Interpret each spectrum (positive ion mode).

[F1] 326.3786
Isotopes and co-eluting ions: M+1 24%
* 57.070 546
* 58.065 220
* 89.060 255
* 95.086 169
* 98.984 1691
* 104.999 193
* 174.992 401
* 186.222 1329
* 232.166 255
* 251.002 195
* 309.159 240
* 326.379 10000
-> Composition C22H48N+; not identified further. It comes off at 0.7 min. Energy setting: 40.

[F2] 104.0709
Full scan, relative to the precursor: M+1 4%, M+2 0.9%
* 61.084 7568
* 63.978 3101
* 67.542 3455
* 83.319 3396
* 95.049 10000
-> Composition C4H10NO2+; not identified further. Much of the strong signal is not assigned to this ion. It comes off at 0.7 min. Energy setting: 40.

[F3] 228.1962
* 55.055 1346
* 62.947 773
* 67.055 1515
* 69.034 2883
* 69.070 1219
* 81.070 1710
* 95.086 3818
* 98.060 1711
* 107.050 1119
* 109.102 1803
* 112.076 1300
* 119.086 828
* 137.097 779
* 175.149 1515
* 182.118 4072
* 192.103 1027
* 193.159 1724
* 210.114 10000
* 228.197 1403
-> Main product ions: 109.102 C8H13+, 95.086 C7H11+, 69.034 C4H5O+. Composition C13H26NO2+; not identified further. (p = 1.00) The spectrum may be mixed. It comes off at 0.7 min. Energy setting: 40.
Possible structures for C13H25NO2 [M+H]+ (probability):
0.12 13-aminotridec-8-enoic acid, NCCCCC=CCCCCCCC(=O)O
0.88 none of these

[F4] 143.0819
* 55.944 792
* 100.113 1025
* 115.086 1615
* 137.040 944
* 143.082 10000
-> Losses from the precursor: CO to 115.086. C6H11N2O2+; most likely C6H10N2O2 as [M+H]+. No structure assigned. The spectrum may be mixed. It comes off at 0.7 min. Energy setting: 40.

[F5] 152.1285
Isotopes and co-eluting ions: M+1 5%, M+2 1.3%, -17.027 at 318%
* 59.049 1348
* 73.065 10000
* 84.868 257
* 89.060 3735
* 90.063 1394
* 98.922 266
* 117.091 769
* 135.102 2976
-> Losses from the precursor: NH3 to 135.102. Tentatively 2-(2-Ethoxyethoxy)ethanol, CCOCCOCCO or a related isomer (C6H14O3, [M+NH4]+). Likely class: Organooxygen compounds. (p = 0.52). It comes off at 0.8 min. Energy setting: 40.
Possible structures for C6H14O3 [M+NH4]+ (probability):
0.48 2-(2-Ethoxyethoxy)ethanol, CCOCCOCCO
0.52 none of these

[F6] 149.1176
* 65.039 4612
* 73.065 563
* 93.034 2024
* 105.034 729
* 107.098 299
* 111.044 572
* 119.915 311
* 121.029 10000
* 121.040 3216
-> Fragments: 73.065 C4H9O+, 65.039 C5H5+. Tentative composition C7H17O3+. The spectrum may be mixed. It comes off at 0.8 min. Energy setting: 40.

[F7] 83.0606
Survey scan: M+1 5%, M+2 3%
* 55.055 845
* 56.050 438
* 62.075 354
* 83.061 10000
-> Losses from the precursor: HCN to 56.050. C4H7N2+; most likely C4H6N2 as [M+H]+. No structure assigned. It comes off at 0.8 min. Energy setting: 40.

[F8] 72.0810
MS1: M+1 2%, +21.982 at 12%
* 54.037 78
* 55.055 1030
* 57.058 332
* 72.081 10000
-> Losses from the precursor: NH3 to 55.055. Composition C4H10N+; not identified further. (p = 1.00). It comes off at 0.8 min. Energy setting: 40.

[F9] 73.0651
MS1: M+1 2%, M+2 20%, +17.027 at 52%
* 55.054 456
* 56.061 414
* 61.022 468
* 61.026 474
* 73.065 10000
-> Losses from the precursor: H2O to 55.054. Composition C4H9O+; not identified further. Possibly formed in the source. It comes off at 0.8 min. Energy setting: 40.

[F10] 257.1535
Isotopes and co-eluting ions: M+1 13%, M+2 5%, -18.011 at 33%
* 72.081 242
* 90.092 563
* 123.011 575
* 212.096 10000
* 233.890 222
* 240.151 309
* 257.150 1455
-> Losses from the precursor: C2H7N to 212.096. By mass alone: 90.092 C4H12NO+. No formula scored well. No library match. It comes off at 0.8 min. Energy setting: 40.

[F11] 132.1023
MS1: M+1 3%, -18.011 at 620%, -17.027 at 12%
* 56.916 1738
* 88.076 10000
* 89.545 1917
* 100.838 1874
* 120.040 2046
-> Composition C6H14NO2+; not identified further. (p = 0.99). It comes off at 0.8 min. Energy setting: 40.

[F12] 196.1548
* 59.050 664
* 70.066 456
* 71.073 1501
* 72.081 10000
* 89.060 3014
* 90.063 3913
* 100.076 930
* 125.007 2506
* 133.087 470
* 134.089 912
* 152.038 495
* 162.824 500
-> Tentative composition C8H22NO4+. The call may need more than this one scan. (p = 0.78) The spectrum may be mixed. It comes off at 0.8 min. Energy setting: 40.

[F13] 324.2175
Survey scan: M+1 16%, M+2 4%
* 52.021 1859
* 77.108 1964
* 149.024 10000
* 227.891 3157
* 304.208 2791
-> Tentative composition C18H30NO4+. Likely class: Benzene and substituted derivatives. (p = 0.71). It comes off at 0.8 min. Energy setting: 40.

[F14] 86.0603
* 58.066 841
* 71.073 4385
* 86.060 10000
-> Losses from the precursor: CO to 58.066. C4H8NO+; most likely C4H7NO as [M+H]+. No structure assigned. It comes off at 0.8 min. Energy setting: 40.

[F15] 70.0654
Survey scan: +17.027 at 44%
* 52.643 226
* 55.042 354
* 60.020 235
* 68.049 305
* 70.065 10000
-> C4H8N+; most likely C4H7N as [M+H]+. No structure assigned. It comes off at 0.8 min. Energy setting: 40.

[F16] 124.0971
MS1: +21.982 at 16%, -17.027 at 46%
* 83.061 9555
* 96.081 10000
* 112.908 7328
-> Tentative composition C4H14NO3+. Another ion of the same compound would help confirm this. It comes off at 0.8 min. Energy setting: 40.

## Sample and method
Instrument: Thermo Q Exactive HF-X Orbitrap
Run type: pooled QC
Method: positive ion data-dependent MS/MS
This injection: chromatography: HILIC; SeQuant ZIC- pHILIC (150 x 2.1mm,5um); material: Blood (serum)
Dataset: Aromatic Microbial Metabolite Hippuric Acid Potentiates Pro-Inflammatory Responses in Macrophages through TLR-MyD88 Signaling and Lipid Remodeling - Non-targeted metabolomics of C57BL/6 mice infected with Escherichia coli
